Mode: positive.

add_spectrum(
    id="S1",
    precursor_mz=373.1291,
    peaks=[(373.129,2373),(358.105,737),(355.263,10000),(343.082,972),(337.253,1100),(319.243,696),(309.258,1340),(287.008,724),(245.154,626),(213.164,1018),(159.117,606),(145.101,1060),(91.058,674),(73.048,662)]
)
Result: Fragments with one fitting formula: 159.117 C12H15+, 145.101 C11H13+. Retention time: 15.5 min.

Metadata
Organism or sample type: Mus musculus
Instrument: Q-Exactive
Study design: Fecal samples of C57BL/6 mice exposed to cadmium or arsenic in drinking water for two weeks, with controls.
Strain: C57BL/6
Medium: drinking water
Material: feces
Time: 2 weeks exposure
Method: nanoLC Q-Exactive positive DDA
Data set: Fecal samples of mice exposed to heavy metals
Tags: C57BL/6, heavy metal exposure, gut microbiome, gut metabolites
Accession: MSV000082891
